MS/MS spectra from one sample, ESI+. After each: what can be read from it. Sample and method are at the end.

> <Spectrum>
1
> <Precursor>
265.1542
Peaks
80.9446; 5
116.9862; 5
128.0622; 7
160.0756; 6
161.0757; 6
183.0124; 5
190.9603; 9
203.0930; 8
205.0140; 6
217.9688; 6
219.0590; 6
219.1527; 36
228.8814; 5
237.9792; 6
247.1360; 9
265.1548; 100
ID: Best ion formula, uncertain: C14H21N2O3+. This scan alone may not settle the call. It comes off at 1.6 min.

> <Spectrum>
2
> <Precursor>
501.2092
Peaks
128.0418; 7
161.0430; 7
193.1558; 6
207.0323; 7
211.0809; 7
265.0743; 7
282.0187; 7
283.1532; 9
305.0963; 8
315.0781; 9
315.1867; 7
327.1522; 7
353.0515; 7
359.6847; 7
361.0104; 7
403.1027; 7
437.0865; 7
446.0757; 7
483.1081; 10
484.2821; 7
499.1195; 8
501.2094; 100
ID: Best ion formula, uncertain: C25H34NaO9+. Another ion of the same compound would help confirm this. It comes off at 3.0 min.

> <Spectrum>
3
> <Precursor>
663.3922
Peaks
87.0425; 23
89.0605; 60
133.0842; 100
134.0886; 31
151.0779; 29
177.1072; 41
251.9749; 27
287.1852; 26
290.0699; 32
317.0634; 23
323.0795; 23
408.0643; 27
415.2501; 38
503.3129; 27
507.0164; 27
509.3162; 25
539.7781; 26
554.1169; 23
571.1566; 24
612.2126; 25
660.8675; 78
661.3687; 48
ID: Best ion formula, uncertain: C33H59O13+. This scan alone may not settle the call. It comes off at 3.4 min.

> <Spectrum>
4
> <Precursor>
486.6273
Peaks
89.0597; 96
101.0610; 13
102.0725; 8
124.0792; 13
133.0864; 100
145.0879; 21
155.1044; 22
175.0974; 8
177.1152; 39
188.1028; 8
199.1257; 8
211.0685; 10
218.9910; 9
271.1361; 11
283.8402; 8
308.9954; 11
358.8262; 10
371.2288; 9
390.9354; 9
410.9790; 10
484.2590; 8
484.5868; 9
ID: Fragments with one fitting formula: 133.0864 C6H13O3+, 89.0597 C4H9O2+. It comes off at 3.5 min.

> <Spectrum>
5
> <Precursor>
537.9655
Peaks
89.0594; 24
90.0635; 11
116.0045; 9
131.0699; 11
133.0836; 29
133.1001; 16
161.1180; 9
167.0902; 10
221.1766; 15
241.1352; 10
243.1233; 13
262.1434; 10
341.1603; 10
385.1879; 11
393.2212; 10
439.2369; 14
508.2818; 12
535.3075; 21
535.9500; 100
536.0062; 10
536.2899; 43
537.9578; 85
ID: Fragments with one fitting formula: 131.0699 C6H11O3+, 89.0594 C4H9O2+. It comes off at 3.6 min.

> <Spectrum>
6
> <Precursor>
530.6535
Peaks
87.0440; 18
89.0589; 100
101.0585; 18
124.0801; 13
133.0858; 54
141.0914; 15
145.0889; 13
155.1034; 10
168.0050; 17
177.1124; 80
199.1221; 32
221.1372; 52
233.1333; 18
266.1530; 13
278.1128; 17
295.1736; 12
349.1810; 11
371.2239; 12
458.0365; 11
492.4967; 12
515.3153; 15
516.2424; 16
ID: Fragments with one fitting formula: 141.0914 C8H13O2+, 133.0858 C6H13O3+, 89.0589 C4H9O2+, 87.0440 C4H7O2+. It comes off at 3.6 min.

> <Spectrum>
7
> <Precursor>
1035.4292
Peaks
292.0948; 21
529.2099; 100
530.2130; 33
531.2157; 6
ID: Ion formula C64H60N4NaO8+; adduct and structure open. Some main peaks are unassigned, so the spectrum may be mixed. It comes off at 5.6 min.

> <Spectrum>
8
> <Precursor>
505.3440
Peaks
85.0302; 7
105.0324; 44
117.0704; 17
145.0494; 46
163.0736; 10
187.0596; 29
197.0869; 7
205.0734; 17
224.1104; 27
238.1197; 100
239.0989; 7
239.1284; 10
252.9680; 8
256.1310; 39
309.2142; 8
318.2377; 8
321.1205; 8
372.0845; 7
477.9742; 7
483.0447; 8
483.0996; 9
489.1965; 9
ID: Fragments with one fitting formula: 145.0494 C6H9O4+, 117.0704 C9H9+. It comes off at 5.7 min.

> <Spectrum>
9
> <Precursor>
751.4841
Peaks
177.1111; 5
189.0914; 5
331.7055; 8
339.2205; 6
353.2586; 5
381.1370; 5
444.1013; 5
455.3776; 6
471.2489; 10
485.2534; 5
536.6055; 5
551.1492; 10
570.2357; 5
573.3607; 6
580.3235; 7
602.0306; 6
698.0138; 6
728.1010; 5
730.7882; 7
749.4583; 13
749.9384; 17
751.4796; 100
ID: Best ion formula, uncertain: C36H72NaO14+. This scan alone may not settle the call. It comes off at 6.1 min.

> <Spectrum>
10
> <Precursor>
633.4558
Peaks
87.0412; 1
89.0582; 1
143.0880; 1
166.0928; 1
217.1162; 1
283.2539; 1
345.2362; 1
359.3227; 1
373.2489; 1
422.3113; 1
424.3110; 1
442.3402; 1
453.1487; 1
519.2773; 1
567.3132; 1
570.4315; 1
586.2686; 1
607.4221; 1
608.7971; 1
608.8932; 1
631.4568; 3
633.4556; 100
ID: Best ion formula, uncertain: C32H66NaO10+. Another ion of the same compound would help confirm this. It comes off at 6.9 min.

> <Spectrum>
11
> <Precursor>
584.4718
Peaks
79.0548; 11 "C6H7+"
89.0588; 32 "C4H9O2+"
98.1040; 7
133.0860; 82 "C6H13O3+"
150.9363; 10
177.1118; 16 "C8H17O4+"
179.0646; 7
180.1278; 7
199.1328; 7 "C11H19O3+"
235.1759; 10
265.1637; 9 "C12H25O6+"
265.1801; 10 "C16H25O3+"
297.1893; 8 "C13H29O7+"
357.2665; 9
371.1979; 7
505.0742; 8
518.3676; 8
524.3456; 10
567.4543; 70
568.4415; 26 "C29H62NO9+ loss of CH4"
569.4691; 12
584.4742; 100 "C30H66NO9+ (precursor)"
ID: Best ion formula, uncertain: C30H66NO9+. Estimated probability 0.58. It comes off at 7.1 min.

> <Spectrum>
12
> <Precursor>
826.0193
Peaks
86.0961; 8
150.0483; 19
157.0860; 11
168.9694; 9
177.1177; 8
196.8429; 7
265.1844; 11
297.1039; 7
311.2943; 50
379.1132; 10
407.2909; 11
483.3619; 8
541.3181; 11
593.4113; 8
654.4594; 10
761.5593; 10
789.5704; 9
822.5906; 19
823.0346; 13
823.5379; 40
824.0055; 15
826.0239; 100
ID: Fragments with one fitting formula: 157.0860 C8H13O3+, 86.0961 C5H12N+. It comes off at 7.5 min.

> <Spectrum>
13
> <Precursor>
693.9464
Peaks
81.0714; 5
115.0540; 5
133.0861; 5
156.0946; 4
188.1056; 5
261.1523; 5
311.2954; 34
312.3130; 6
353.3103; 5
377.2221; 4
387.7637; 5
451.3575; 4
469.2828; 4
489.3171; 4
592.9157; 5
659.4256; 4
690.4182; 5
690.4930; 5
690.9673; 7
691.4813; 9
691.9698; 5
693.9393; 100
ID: Fragments with one fitting formula: 133.0861 C6H13O3+, 115.0540 C9H7+. It comes off at 7.6 min.

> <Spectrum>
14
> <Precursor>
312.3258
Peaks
88.0760; 11 "C4H10NO+"
121.1007; 2 "C9H13+"
149.1392; 2
187.1120; 2
254.0819; 2
257.1185; 2
310.3137; 3
312.3257; 100 "C20H42NO+ (precursor)"
ID: Best ion formula, uncertain: C20H42NO+. Estimated probability 0.84. It comes off at 7.9 min.
Ranked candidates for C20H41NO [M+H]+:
  4-hexadecylmorpholine, CCCCCCCCCCCCCCCCN1CCOCC1 0.11
  none of these 0.89

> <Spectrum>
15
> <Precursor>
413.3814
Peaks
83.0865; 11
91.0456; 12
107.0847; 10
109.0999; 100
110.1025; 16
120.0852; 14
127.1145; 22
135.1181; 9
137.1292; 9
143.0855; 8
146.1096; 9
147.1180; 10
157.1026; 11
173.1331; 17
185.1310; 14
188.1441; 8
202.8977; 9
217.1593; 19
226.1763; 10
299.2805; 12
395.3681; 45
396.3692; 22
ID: Fragments with one fitting formula: 143.0855 C11H11+, 107.0847 C8H11+. It comes off at 8.2 min.

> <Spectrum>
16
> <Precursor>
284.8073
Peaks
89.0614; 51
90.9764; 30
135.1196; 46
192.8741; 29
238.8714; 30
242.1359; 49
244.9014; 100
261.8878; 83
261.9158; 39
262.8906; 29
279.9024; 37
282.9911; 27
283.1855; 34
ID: Likely inorganic or metal-containing ion. Estimated probability 0.65. It comes off at 8.4 min.
